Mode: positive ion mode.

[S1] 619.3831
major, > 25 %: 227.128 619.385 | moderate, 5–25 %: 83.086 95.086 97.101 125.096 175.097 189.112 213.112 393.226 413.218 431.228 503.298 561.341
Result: Ion C33H56NaO9+, likely [M+Na]+ of C33H56O9; structure open. Retention 322 s.
Assigned peaks: 83.086 C6H11+ | 95.086 C7H11+ | 97.101 C7H13+ | 175.097 C8H15O4+ | 189.112 C9H17O4+ | 213.112 C11H17O4+ | 227.128 C12H19O4+ | 413.218 C21H33O8+ | 431.228 C21H35O9+ | 503.298 C27H44NaO7+ | 619.385 C33H56NaO9+ precursor

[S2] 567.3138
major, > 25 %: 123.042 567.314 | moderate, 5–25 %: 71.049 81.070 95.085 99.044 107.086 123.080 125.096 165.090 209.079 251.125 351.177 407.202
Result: Low-mass fragments fit 123.080 C8H11O+, 107.086 C8H11+, 99.044 C5H7O2+, 95.085 C7H11+, 81.070 C6H9+, 71.049 C4H7O+. Formula: undetermined. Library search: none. Retention 322 s.

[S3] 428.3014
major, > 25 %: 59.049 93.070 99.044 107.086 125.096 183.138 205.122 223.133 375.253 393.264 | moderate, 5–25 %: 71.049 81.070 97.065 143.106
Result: Ion C23H42NO6+, likely [M+NH4]+ of C23H38O6; structure open. Retention 323 s.
Assigned peaks: 59.049 C3H7O+ | 71.049 C4H7O+ | 81.070 C6H9+ | 93.070 C7H9+ | 97.065 C6H9O+ | 99.044 C5H7O2+ | 107.086 C8H11+ | 143.106 C8H15O2+ | 183.138 C11H19O2+ | 205.122 C13H17O2+ | 223.133 C13H19O3+ | 375.253 C23H35O4+ | 393.264 C23H37O5+

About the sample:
Instrument: Q Exactive
Study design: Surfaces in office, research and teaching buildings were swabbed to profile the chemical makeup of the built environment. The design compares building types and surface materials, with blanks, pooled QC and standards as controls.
Run details: method: C18 positive ESI Q Exactive Plus; run type: blank
Study: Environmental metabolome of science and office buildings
